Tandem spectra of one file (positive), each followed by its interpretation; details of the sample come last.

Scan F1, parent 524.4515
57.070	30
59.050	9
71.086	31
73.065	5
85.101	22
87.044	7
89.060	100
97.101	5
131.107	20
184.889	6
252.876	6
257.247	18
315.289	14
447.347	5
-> Ion C28H62NO7+, likely [M+NH4]+ of C28H58O7; structure open. Class: Organooxygen compounds. Estimated probability 0.98. Observed at 487 s.
Fragment ions: 57.070: C4H9+ | 59.050: C3H7O+ | 71.086: C5H11+ | 73.065: C4H9O+ | 85.101: C6H13+ | 87.044: C4H7O2+ | 97.101: C7H13+ | 131.107: C7H15O2+ | 257.247: C16H33O2+
Candidates for C28H58O7 [M+NH4]+, with the chance of each: 16% CCCCCCCCCCCCOCC(C)OCC(C)OCC(C)OCC(C)OCCOCCO | 84% other

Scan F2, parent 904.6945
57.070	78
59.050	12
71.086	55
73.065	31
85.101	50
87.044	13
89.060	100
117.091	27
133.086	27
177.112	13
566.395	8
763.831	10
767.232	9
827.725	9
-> [M+NH4]+ of C46H94O15; a weak lead is CCCCCCCCCCCCCCCCCCOCCOCCOCCOCCOCCOCCOCCOCCOCCOCCOCCOCCOCCOCCO or something close to it. Estimated probability 0.61. Observed at 488 s.
Fragment ions: 57.070: C4H9+ | 59.050: C3H7O+ | 71.086: C5H11+ | 73.065: C4H9O+ | 85.101: C6H13+ | 87.044: C4H7O2+ | 89.060: C4H9O2+ | 117.091: C6H13O2+ | 133.086: C6H13O3+ | 177.112: C8H17O4+
Candidates for C46H94O15 [M+NH4]+, with the chance of each: 61% CCCCCCCCCCCCCCCCCCOCCOCCOCCOCCOCCOCCOCCOCCOCCOCCOCCOCCOCCOCCO | 39% other

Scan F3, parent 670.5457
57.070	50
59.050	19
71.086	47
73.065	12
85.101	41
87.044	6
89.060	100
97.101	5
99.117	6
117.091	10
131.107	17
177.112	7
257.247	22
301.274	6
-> Ion C35H76NO10+, likely [M+NH4]+ of C35H72O10; structure open. Class: Organooxygen compounds. Estimated probability 0.97. Observed at 489 s.
Fragment ions: 57.070: C4H9+ | 59.050: C3H7O+ | 71.086: C5H11+ | 73.065: C4H9O+ | 85.101: C6H13+ | 87.044: C4H7O2+ | 97.101: C7H13+ | 99.117: C7H15+ | 117.091: C6H13O2+ | 131.107: C7H15O2+ | 257.247: C16H33O2+ | 301.274: C18H37O3+
Candidates for C35H72O10 [M+NH4]+, with the chance of each: 7% CCCCCCCCCCCCOCC(C)OCC(C)OCC(C)OCC(C)OCC(C)OCCOCCOCCOCCO | 7% CCCCCCCCCCCCOCCOCCOCCOCCOCCOCCOCCOCCOCCOCCCCC | 5% CCCCCCCCCCCCOCCOCCOCCOCCOC(C)COC(C)COC(C)COC(C)COC(C)CO | 5% CCCCCCCCCCCCOCCOCCOCCOCCOCCOCCOCCOCCOCCOCC(C)CC | 76% other

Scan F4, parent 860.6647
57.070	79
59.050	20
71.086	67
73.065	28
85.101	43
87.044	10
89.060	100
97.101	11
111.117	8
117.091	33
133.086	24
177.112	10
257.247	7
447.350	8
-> Ion C44H94NO14+, likely [M+NH4]+ of C44H90O14; structure open. Estimated probability 0.75. Observed at 490 s.
Fragment ions: 57.070: C4H9+ | 59.050: C3H7O+ | 71.086: C5H11+ | 73.065: C4H9O+ | 85.101: C6H13+ | 87.044: C4H7O2+ | 89.060: C4H9O2+ | 97.101: C7H13+ | 111.117: C8H15+ | 117.091: C6H13O2+ | 133.086: C6H13O3+ | 177.112: C8H17O4+ | 257.247: C16H33O2+

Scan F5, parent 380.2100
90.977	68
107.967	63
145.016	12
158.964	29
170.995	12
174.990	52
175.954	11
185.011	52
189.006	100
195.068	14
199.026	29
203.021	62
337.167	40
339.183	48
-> Likely metal adduct ion. Estimated probability 0.57. Observed at 491 s.

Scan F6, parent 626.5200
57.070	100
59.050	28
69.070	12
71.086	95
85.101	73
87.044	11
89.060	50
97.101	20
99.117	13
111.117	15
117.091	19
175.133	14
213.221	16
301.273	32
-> [M+NH4]+ of C33H68O9; a weak lead is CCCCCCCCCCCCCCOCC(C)OCC(C)OCC(C)OCCOCCOCCOCCOCCO or something close to it. Class: Organooxygen compounds. Estimated probability 0.51. Observed at 493 s.
Fragment ions: 57.070: C4H9+ | 59.050: C3H7O+ | 69.070: C5H9+ | 71.086: C5H11+ | 85.101: C6H13+ | 87.044: C4H7O2+ | 97.101: C7H13+ | 99.117: C7H15+ | 111.117: C8H15+ | 117.091: C6H13O2+ | 175.133: C9H19O3+ | 213.221: C14H29O+ | 301.273: C18H37O3+

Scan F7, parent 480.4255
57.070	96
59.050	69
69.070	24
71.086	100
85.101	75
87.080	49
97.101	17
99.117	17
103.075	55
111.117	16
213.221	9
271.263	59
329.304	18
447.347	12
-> Ion C26H58NO6+, likely [M+NH4]+ of C26H54O6; structure open. Class: Organooxygen compounds. Estimated probability 0.82. Observed at 495 s.
Fragment ions: 57.070: C4H9+ | 59.050: C3H7O+ | 69.070: C5H9+ | 71.086: C5H11+ | 85.101: C6H13+ | 87.080: C5H11O+ | 97.101: C7H13+ | 99.117: C7H15+ | 103.075: C5H11O2+ | 111.117: C8H15+ | 213.221: C14H29O+
Candidates for C26H54O6 [M+NH4]+, with the chance of each: 12% CCCCCCCCCCCCOCCOCC(C)OCC(C)OCC(C)OCC(C)O (in silico) | 88% other

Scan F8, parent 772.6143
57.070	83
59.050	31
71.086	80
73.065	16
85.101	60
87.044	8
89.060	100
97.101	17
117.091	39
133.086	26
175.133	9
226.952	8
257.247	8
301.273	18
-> [M+NH4]+ of C40H82O12; a weak lead is CCCCCCCCCCCCCCCCCCOCCOCCOCCOCCOCCOCCOCCOCCOCCOCCOCCO or something close to it. Class: Organooxygen compounds. Estimated probability 0.56. Observed at 496 s.
Fragment ions: 57.070: C4H9+ | 59.050: C3H7O+ | 71.086: C5H11+ | 73.065: C4H9O+ | 85.101: C6H13+ | 87.044: C4H7O2+ | 89.060: C4H9O2+ | 97.101: C7H13+ | 117.091: C6H13O2+ | 133.086: C6H13O3+ | 175.133: C9H19O3+ | 257.247: C16H33O2+ | 301.273: C18H37O3+
Candidates for C40H82O12 [M+NH4]+, with the chance of each: 56% CCCCCCCCCCCCCCCCCCOCCOCCOCCOCCOCCOCCOCCOCCOCCOCCOCCO | 44% other

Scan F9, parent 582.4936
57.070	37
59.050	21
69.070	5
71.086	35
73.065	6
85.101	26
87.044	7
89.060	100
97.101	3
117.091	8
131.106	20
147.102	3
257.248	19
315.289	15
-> Ion C31H68NO8+, likely [M+NH4]+ of C31H64O8; structure open. Class: Organooxygen compounds. Estimated probability 0.99. Observed at 498 s.
Fragment ions: 57.070: C4H9+ | 59.050: C3H7O+ | 69.070: C5H9+ | 71.086: C5H11+ | 73.065: C4H9O+ | 85.101: C6H13+ | 87.044: C4H7O2+ | 117.091: C6H13O2+ | 131.106: C7H15O2+ | 257.248: C16H33O2+ | 315.289: C19H39O3+
Candidates for C31H64O8 [M+NH4]+, with the chance of each: 9% CCCCCCCCCCCCOCC(C)OCC(C)OCC(C)OCC(C)OCC(C)OCCOCCO | 4% CCCCCCCCCCCCCOCC(C)OCC(C)OCC(C)OCC(C)OCCOCCOCCO | 87% other

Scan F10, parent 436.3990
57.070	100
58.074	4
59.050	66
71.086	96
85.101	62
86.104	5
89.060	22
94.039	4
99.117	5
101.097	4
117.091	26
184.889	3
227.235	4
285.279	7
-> [M+NH4]+ of C24H50O5; a weak lead is CCCCCCCCCCCCOCC(C)OCC(C)OCC(C)OCC(C)O or something close to it. Class: Organooxygen compounds. Estimated probability 0.57. Observed at 500 s.
Fragment ions: 57.070: C4H9+ | 59.050: C3H7O+ | 71.086: C5H11+ | 85.101: C6H13+ | 99.117: C7H15+ | 117.091: C6H13O2+
Candidates for C24H50O5 [M+NH4]+, with the chance of each: 57% CCCCCCCCCCCCOCC(C)OCC(C)OCC(C)OCC(C)O | 21% 2-[2-[2-(2-dodecoxypropoxy)propoxy]propoxy]propan-1-ol, CCCCCCCCCCCCOC(C)COC(C)COC(C)COC(C)CO | 22% other

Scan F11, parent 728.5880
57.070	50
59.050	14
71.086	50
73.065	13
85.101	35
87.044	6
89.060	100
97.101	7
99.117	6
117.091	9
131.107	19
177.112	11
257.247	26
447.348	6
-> [M+NH4]+ of C38H78O11; a weak lead is CCCCCCCCCCCCCCCCCCOCCOCCOCCOCCOCCOCCOCCOCCOCCOCCO or something close to it. Class: Organooxygen compounds. Estimated probability 0.67. Observed at 502 s.
Fragment ions: 57.070: C4H9+ | 59.050: C3H7O+ | 71.086: C5H11+ | 73.065: C4H9O+ | 85.101: C6H13+ | 87.044: C4H7O2+ | 97.101: C7H13+ | 99.117: C7H15+ | 117.091: C6H13O2+ | 131.107: C7H15O2+ | 257.247: C16H33O2+
Candidates for C38H78O11 [M+NH4]+, with the chance of each: 67% CCCCCCCCCCCCCCCCCCOCCOCCOCCOCCOCCOCCOCCOCCOCCOCCO | 33% other

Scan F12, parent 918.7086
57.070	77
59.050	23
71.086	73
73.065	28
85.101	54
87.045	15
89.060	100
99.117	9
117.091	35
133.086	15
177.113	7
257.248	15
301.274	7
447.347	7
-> Small ions: 133.086 C6H13O3+, 117.091 C6H13O2+, 99.117 C7H15+, 89.060 C4H9O2+, 87.045 C4H7O2+, 85.101 C6H13+, 73.065 C4H9O+, 71.086 C5H11+, 59.050 C3H7O+, 57.070 C4H9+. Commonly read as 133.086 (polyethylene glycol unit), 89.060 (polyethylene glycol unit), though other structures fit. No confident formula. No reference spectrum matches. Observed at 502 s.

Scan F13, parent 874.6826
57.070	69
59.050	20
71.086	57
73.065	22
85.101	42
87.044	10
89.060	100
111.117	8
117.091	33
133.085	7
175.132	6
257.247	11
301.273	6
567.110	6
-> Small ions: 117.091 C6H13O2+, 111.117 C8H15+, 89.060 C4H9O2+, 87.044 C4H7O2+, 85.101 C6H13+, 73.065 C4H9O+, 71.086 C5H11+, 59.050 C3H7O+, 57.070 C4H9+. Commonly read as 89.060 (polyethylene glycol unit), though other structures fit. No confident formula. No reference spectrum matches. Observed at 504 s.

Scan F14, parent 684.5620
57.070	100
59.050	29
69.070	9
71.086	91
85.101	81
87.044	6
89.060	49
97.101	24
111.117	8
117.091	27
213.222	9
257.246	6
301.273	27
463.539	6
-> [M+NH4]+ of C36H74O10; a weak lead is CCCCCCCCCCCCOCC(C)OCC(C)OCC(C)OCC(C)OCC(C)OCC(C)OCCOCCOCCO or something close to it. Class: Organooxygen compounds. Estimated probability 0.52. Observed at 504 s.
Fragment ions: 57.070: C4H9+ | 59.050: C3H7O+ | 69.070: C5H9+ | 71.086: C5H11+ | 85.101: C6H13+ | 87.044: C4H7O2+ | 97.101: C7H13+ | 111.117: C8H15+ | 117.091: C6H13O2+ | 213.222: C14H29O+ | 301.273: C18H37O3+
Candidates for C36H74O10 [M+NH4]+, with the chance of each: 36% CCCCCCCCCCCCOCC(C)OCC(C)OCC(C)OCC(C)OCC(C)OCC(C)OCCOCCOCCO | 8% CCCCCCCCCCCCCCCOCC(C)OCC(C)OCC(C)OCCOCCOCCOCCOCCOCCO | 7% CCCCCCCCCCCCCCOCC(C)OCC(C)OCC(C)OCC(C)OCCOCCOCCOCCOCCO | 4% CCCCCCCCCCCCCOCC(C)OCC(C)OCC(C)OCC(C)OCC(C)OCCOCCOCCOCCO | 45% other

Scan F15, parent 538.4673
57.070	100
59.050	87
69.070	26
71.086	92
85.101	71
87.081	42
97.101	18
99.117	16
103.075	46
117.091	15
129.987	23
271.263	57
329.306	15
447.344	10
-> [M+NH4]+ of C29H60O7; a weak lead is CCCCCCCCCCCCCOCC(C)OCC(C)OCC(C)OCC(C)OCCOCCO or something close to it. Class: Organooxygen compounds. Estimated probability 0.51. Observed at 507 s.
Fragment ions: 57.070: C4H9+ | 59.050: C3H7O+ | 69.070: C5H9+ | 71.086: C5H11+ | 85.101: C6H13+ | 87.081: C5H11O+ | 97.101: C7H13+ | 99.117: C7H15+ | 103.075: C5H11O2+ | 117.091: C6H13O2+ | 271.263: C17H35O2+

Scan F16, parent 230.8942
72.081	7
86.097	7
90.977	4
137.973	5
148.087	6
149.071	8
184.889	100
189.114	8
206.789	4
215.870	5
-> Precursor loses CH2O2 to 184.889. No confident formula. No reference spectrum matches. Observed at 508 s.

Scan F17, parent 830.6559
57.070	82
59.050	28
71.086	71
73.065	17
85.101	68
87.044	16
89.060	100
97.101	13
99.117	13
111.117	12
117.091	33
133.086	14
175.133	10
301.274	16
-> Ion formula probably C43H92NO13+. Estimated probability 0.61. Observed at 509 s.
Fragment ions: 57.070: C4H9+ | 59.050: C3H7O+ | 71.086: C5H11+ | 73.065: C4H9O+ | 85.101: C6H13+ | 87.044: C4H7O2+ | 89.060: C4H9O2+ | 97.101: C7H13+ | 99.117: C7H15+ | 111.117: C8H15+ | 117.091: C6H13O2+ | 133.086: C6H13O3+ | 175.133: C9H19O3+ | 301.274: C18H37O3+

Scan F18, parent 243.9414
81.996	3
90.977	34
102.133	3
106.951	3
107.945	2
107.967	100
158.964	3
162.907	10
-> Likely inorganic or metal-containing ion. Estimated probability 0.80. Observed at 509 s.

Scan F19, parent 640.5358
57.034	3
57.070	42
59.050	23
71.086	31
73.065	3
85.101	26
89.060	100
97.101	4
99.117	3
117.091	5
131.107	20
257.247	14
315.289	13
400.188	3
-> Ion C34H74NO9+, likely [M+NH4]+ of C34H70O9; structure open. Class: Organooxygen compounds. Estimated probability 0.92. Observed at 510 s.
Fragment ions: 57.070: C4H9+ | 59.050: C3H7O+ | 71.086: C5H11+ | 85.101: C6H13+ | 117.091: C6H13O2+ | 131.107: C7H15O2+ | 257.247: C16H33O2+ | 315.289: C19H39O3+
Candidates for C34H70O9 [M+NH4]+, with the chance of each: 24% CCCCCCCCCCCCOCC(C)OCC(C)OCC(C)OCC(C)OCC(C)OCC(C)OCCOCCO | 4% CCCCCCCCCCCCCOCC(C)OCC(C)OCC(C)OCC(C)OCC(C)OCCOCCOCCO | 72% other

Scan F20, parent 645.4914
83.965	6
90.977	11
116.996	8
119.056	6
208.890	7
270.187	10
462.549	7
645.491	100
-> The ion is C34H70NaO9+. This ion alone may not settle the call. Observed at 511 s.

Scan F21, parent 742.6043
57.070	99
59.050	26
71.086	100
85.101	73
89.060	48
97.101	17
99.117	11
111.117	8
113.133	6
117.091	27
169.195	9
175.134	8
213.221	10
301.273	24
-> Ion C39H84NO11+, likely [M+NH4]+ of C39H80O11; structure open. Class: Organooxygen compounds. Estimated probability 0.86. Observed at 516 s.
Fragment ions: 57.070: C4H9+ | 59.050: C3H7O+ | 71.086: C5H11+ | 85.101: C6H13+ | 97.101: C7H13+ | 99.117: C7H15+ | 111.117: C8H15+ | 113.133: C8H17+ | 117.091: C6H13O2+ | 169.195: C12H25+ | 175.134: C9H19O3+ | 213.221: C14H29O+ | 301.273: C18H37O3+
Candidates for C39H80O11 [M+NH4]+, with the chance of each: 5% CCCCCCCCCCCCOCCOCCOCCOCCOCCOCCOCCOCCOCCOCCOCCCCCCC | 5% CCCCCCCCCCCCOCCOCCOCCOCC(C)OCC(C)OCC(C)OCC(C)OCC(C)OCC(C)OCC(C)O (in silico) | 3% CCCCCCCCCCCCOCC(C)OCC(C)OCC(C)OCC(C)OCC(C)OCC(C)OCC(C)OCCOCCOCCO (in silico) | 87% other

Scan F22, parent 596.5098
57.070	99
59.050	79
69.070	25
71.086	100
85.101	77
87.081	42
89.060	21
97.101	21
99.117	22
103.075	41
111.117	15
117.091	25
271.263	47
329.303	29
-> [M+NH4]+ of C32H66O8; a weak lead is CCCCCCCCCCCCCOCC(C)OCC(C)OCC(C)OCC(C)OCC(C)OCCOCCO or something close to it. Class: Organooxygen compounds. Estimated probability 0.51. Observed at 518 s.
Fragment ions: 57.070: C4H9+ | 59.050: C3H7O+ | 69.070: C5H9+ | 71.086: C5H11+ | 85.101: C6H13+ | 87.081: C5H11O+ | 97.101: C7H13+ | 99.117: C7H15+ | 103.075: C5H11O2+ | 111.117: C8H15+ | 117.091: C6H13O2+ | 271.263: C17H35O2+
Candidates for C32H66O8 [M+NH4]+, with the chance of each: 25% CCCCCCCCCCCCCOCC(C)OCC(C)OCC(C)OCC(C)OCC(C)OCCOCCO | 3% CCCCCCCCCCCCCCOCC(C)OCC(C)OCC(C)OCC(C)OCCOCCOCCO | 72% other

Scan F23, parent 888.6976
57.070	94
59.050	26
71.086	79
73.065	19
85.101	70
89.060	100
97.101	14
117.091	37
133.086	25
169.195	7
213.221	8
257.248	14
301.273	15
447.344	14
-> Ion C46H98NO14+, likely [M+NH4]+ of C46H94O14; structure open. Class: Organooxygen compounds. Estimated probability 0.71. Observed at 520 s.
Fragment ions: 57.070: C4H9+ | 59.050: C3H7O+ | 71.086: C5H11+ | 73.065: C4H9O+ | 85.101: C6H13+ | 89.060: C4H9O2+ | 97.101: C7H13+ | 117.091: C6H13O2+ | 133.086: C6H13O3+ | 169.195: C12H25+ | 213.221: C14H29O+ | 257.248: C16H33O2+ | 301.273: C18H37O3+

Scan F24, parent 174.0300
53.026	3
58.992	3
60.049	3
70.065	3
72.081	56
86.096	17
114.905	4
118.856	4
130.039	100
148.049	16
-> Precursor loses CO2 to 130.039. Small ions: 130.039 C7H4N3+. No confident formula. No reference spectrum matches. Observed at 520 s.

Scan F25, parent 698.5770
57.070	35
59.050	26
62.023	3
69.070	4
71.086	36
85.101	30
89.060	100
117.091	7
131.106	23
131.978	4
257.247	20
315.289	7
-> [M+NH4]+ of C37H76O10; a weak lead is CCCCCCCCCCCCCCOCC(C)OCC(C)OCC(C)OCC(C)OCC(C)OCCOCCOCCOCCO or something close to it. Class: Organooxygen compounds. Estimated probability 0.52. Observed at 522 s.
Fragment ions: 57.070: C4H9+ | 59.050: C3H7O+ | 71.086: C5H11+ | 85.101: C6H13+ | 117.091: C6H13O2+ | 131.106: C7H15O2+ | 257.247: C16H33O2+ | 315.289: C19H39O3+

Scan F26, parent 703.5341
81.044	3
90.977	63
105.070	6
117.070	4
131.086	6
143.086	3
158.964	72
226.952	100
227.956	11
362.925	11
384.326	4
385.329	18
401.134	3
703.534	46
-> The ion is C37H76NaO10+. This ion alone may not settle the call. Some main peaks are unassigned, so the spectrum may be mixed. Observed at 523 s.

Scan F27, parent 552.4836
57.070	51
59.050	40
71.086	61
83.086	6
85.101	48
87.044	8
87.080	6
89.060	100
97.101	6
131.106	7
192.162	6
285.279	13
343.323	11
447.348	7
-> Ion C30H66NO7+, likely [M+NH4]+ of C30H62O7; structure open. Class: Organooxygen compounds. Estimated probability 0.77. Observed at 525 s.
Fragment ions: 57.070: C4H9+ | 59.050: C3H7O+ | 71.086: C5H11+ | 83.086: C6H11+ | 85.101: C6H13+ | 87.044: C4H7O2+ | 87.080: C5H11O+ | 97.101: C7H13+ | 131.106: C7H15O2+ | 285.279: C18H37O2+
Candidates for C30H62O7 [M+NH4]+, with the chance of each: 38% CCCCCCCCCCCCOCC(C)OCC(C)OCC(C)OCC(C)OCC(C)OCC(C)O | 5% CCCCCCCCCCCCCCCOCC(C)OCC(C)OCC(C)OCCOCCOCCO | 57% other

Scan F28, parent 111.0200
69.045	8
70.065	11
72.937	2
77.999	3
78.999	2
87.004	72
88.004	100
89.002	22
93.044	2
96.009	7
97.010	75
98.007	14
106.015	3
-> No confident formula. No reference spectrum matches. Observed at 528 s.

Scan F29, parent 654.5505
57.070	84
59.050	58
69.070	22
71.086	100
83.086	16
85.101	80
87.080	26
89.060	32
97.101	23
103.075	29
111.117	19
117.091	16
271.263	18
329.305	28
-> [M+NH4]+ of C35H72O9; a weak lead is CCCCCCCCCCCCCCOCC(C)OCC(C)OCC(C)OCC(C)OCC(C)OCCOCCOCCO or something close to it. Estimated probability 0.51. Observed at 529 s.
Fragment ions: 57.070: C4H9+ | 59.050: C3H7O+ | 69.070: C5H9+ | 71.086: C5H11+ | 83.086: C6H11+ | 85.101: C6H13+ | 87.080: C5H11O+ | 97.101: C7H13+ | 103.075: C5H11O2+ | 111.117: C8H15+ | 117.091: C6H13O2+ | 271.263: C17H35O2+ | 329.305: C20H41O3+
Candidates for C35H72O9 [M+NH4]+, with the chance of each: 33% CCCCCCCCCCCCCCOCC(C)OCC(C)OCC(C)OCC(C)OCC(C)OCCOCCOCCO | 10% CCCCCCCCCCCCCCCOCC(C)OCC(C)OCC(C)OCC(C)OCCOCCOCCOCCO | 7% CCCCCCCCCCCCCOCC(C)OCC(C)OCC(C)OCC(C)OCC(C)OCC(C)OCCOCCO | 50% other

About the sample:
Species: Homo sapiens
Acquired on: Q Exactive
Preparation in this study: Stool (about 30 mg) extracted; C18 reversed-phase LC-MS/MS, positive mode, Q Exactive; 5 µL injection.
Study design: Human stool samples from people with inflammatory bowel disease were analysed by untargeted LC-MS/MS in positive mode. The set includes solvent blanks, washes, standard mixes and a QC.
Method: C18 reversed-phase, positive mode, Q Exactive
Clinical group: inflammatory bowel disease
Material: feces
Study: SEED - Hyperbaric
MassIVE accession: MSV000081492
